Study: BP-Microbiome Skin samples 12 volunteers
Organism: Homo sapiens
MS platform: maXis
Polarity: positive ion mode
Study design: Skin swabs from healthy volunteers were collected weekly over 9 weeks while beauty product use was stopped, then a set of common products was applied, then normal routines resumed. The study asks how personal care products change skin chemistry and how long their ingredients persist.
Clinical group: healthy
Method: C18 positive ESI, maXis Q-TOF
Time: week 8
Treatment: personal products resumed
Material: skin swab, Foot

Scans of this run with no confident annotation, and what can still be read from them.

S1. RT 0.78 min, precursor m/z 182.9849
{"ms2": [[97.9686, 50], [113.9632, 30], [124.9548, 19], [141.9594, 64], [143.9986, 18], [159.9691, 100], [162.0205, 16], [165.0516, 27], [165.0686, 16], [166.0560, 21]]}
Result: Reads as inorganic or metal-containing ion. This scan alone may not settle the call. Estimated probability 0.78.

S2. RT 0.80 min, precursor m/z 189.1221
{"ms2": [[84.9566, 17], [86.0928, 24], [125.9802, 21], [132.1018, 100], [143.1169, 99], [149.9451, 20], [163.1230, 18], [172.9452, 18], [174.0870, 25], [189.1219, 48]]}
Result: Losses from the precursor: CH2O2 to 143.1169. Main product ions: 143.1169 C7H15N2O+, 132.1018 C6H14NO2+. C8H17N2O3+; most likely C8H16N2O3 as [M+H]+. No structure assigned. Likely class: Carboxylic acids and derivatives. Estimated probability 0.71.
Candidates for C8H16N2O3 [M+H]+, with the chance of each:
- Gly-Leu, CC(C)CC(NC(=O)CN)C(=O)O: 0.44
- Gly-Ile, CCC(C)C(NC(=O)CN)C(=O)O: 0.04
- other: 0.52

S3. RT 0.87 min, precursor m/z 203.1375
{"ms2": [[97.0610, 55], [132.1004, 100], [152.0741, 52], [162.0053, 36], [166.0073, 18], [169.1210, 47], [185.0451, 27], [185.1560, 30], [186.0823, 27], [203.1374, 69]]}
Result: Best ion formula, uncertain: C9H19N2O3+. This scan alone may not settle the call.

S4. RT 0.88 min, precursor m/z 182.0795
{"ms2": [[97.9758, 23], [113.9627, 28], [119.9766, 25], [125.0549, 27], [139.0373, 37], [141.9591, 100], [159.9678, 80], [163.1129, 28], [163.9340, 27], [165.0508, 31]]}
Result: The ion is C7H13NNaO3+. Another ion of the same compound would help confirm this. Some main peaks are unassigned, so the spectrum may be mixed.

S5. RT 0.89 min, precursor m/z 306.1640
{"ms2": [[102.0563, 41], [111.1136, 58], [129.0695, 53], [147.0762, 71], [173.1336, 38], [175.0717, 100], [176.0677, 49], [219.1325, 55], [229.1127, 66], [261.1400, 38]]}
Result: Best ion formula, uncertain: C12H24N3O6+. This scan alone may not settle the call.

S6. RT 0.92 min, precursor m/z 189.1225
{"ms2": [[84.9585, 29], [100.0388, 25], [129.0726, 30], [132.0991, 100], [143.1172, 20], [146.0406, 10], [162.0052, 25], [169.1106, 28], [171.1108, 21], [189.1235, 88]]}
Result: Losses from the precursor: H2O to 171.1108, CH2O2 to 143.1172. Peaks explained: 143.1172 C7H15N2O+, 100.0388 C4H6NO2+. C8H17N2O3+; most likely C8H16N2O3 as [M+H]+. No structure assigned. Some main peaks are unassigned, so the spectrum may be mixed.

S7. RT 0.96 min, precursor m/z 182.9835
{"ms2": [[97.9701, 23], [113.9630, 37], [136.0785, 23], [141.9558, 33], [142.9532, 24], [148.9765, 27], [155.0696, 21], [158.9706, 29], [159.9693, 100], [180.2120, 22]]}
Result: Reads as inorganic or metal-containing ion. This scan alone may not settle the call. Estimated probability 0.76.

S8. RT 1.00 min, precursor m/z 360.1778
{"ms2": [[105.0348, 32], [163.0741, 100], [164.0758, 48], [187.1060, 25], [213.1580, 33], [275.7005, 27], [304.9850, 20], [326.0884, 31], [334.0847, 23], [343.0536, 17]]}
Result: Best ion formula, uncertain: C20H26NO5+. This scan alone may not settle the call. Some main peaks are unassigned, so the spectrum may be mixed.

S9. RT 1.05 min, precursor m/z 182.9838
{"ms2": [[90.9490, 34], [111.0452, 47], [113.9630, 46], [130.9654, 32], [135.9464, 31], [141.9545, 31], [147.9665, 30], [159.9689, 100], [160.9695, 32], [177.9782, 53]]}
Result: Reads as inorganic or metal-containing ion. This scan alone may not settle the call. Estimated probability 0.78.

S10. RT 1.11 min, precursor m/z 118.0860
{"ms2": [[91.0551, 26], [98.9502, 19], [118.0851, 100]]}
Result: Best ion formula, uncertain: C5H12NO2+.

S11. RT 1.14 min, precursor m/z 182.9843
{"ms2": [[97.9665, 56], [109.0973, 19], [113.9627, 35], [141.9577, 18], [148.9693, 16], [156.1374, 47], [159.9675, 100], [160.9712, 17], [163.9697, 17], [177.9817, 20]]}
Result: Reads as inorganic or metal-containing ion. Estimated probability 0.80.

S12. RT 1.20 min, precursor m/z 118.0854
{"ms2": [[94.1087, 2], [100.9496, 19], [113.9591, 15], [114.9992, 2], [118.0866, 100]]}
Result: Best ion formula, uncertain: C5H12NO2+. This scan alone may not settle the call.

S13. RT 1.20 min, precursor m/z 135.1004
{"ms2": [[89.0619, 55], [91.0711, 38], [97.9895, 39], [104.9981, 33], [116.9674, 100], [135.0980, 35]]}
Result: Best ion formula, uncertain: C6H15O3+. This scan alone may not settle the call. Some main peaks are unassigned, so the spectrum may be mixed.

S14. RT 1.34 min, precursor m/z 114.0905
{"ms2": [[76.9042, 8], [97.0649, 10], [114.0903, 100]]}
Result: Losses from the precursor: NH3 to 97.0649. The ion is C6H12NO+. This scan alone may not settle the call. Estimated probability 0.98.

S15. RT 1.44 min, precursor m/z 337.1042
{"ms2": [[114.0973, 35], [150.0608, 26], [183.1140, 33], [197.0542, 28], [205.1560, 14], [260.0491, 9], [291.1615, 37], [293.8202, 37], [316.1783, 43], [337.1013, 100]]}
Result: Best ion formula, uncertain: C18H18NaO5+. Another ion of the same compound would help confirm this. Some main peaks are unassigned, so the spectrum may be mixed.

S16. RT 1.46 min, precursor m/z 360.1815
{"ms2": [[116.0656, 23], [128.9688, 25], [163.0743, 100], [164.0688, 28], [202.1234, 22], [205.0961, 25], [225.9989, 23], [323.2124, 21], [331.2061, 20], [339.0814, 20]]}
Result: Best ion formula, uncertain: C20H26NO5+. This scan alone may not settle the call.

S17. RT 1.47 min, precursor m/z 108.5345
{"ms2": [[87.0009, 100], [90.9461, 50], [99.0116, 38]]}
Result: Reads as inorganic or metal-containing ion. This scan alone may not settle the call. Estimated probability 0.78.

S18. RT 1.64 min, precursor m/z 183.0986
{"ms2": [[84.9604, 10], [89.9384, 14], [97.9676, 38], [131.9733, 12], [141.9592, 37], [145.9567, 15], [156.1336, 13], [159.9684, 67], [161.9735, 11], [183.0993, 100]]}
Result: Reads as inorganic or metal-containing ion. Estimated probability 0.80.

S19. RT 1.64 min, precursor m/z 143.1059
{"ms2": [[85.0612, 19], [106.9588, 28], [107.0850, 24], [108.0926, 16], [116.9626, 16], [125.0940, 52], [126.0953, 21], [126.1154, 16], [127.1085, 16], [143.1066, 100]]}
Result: Losses from the precursor: H2O to 125.0940, 2 H2O to 107.0850. The ion is C8H15O2+. This scan alone may not settle the call.

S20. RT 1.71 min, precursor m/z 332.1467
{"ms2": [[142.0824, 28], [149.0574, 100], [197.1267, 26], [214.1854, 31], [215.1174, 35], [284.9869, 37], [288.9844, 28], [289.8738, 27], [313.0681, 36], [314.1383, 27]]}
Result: Best ion formula, uncertain: C18H22NO5+. This scan alone may not settle the call. Some main peaks are unassigned, so the spectrum may be mixed.

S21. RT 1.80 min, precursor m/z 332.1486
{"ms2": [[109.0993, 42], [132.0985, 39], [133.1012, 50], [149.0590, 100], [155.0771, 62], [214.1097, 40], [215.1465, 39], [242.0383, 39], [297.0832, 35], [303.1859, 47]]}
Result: The ion is C18H22NO5+. This scan alone may not settle the call. Some main peaks are unassigned, so the spectrum may be mixed.

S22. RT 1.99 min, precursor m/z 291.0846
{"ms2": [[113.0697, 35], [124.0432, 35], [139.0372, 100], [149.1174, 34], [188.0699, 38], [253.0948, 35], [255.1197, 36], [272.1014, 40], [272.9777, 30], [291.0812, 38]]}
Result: The ion is C15H15O6+. This scan alone may not settle the call. Some main peaks are unassigned, so the spectrum may be mixed.

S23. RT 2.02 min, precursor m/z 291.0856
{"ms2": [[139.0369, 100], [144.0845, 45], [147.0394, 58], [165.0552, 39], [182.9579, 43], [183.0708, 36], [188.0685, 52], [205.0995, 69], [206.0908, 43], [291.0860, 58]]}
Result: C15H15O6+; most likely C15H14O6 as [M+H]+. No structure assigned. Some main peaks are unassigned, so the spectrum may be mixed.

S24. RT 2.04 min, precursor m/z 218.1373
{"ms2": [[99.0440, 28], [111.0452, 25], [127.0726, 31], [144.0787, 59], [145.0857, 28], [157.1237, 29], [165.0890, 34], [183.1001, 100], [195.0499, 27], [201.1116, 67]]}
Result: Losses from the precursor: NH3 to 201.1116, H2O + NH3 to 183.1001, C3H9NO2 to 127.0726. C10H20NO4+; most likely C10H16O4 as [M+NH4]+. No structure assigned. This scan alone may not settle the call. Estimated probability 0.71.
Candidates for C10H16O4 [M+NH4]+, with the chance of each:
- 6,9-dioxo-decanoic acid, CC(=O)CCC(=O)CCCCC(=O)O: 0.17
- other: 0.83

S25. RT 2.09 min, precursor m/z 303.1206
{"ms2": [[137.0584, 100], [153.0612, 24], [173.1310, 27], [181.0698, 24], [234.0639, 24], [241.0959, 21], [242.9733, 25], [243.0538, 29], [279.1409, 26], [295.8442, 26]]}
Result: Best ion formula, uncertain: C17H19O5+. This scan alone may not settle the call. Some main peaks are unassigned, so the spectrum may be mixed.

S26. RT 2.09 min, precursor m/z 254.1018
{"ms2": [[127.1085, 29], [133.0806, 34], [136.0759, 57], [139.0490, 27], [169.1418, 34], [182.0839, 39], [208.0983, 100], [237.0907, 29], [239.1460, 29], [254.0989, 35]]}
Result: Main product ions: 208.0983 C11H14NO3+, 136.0759 C8H10NO+. Best ion formula, uncertain: C12H16NO5+.

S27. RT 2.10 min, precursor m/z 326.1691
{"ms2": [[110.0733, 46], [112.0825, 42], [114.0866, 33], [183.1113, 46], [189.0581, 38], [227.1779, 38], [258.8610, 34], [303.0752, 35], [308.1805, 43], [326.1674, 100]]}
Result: Best ion formula, uncertain: C15H24N3O5+. This scan alone may not settle the call. Some main peaks are unassigned, so the spectrum may be mixed.

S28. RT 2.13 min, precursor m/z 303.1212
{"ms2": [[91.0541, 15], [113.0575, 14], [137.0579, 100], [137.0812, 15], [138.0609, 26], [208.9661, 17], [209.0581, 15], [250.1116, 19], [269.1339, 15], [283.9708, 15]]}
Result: Best ion formula, uncertain: C17H19O5+. This scan alone may not settle the call. Some main peaks are unassigned, so the spectrum may be mixed.

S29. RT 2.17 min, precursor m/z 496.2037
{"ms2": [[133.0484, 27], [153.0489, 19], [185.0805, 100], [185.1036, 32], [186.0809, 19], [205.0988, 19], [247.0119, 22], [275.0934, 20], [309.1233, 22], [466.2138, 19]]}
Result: Best ion formula, uncertain: C20H34NO13+. This scan alone may not settle the call.

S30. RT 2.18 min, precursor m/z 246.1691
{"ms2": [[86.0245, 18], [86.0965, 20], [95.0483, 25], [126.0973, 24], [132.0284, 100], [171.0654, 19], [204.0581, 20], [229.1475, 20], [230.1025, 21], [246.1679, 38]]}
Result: Main product ions: 132.0284 C4H6NO4+, 95.0483 C6H7O+, 86.0965 C5H12N+. Best ion formula, uncertain: C12H24NO4+.
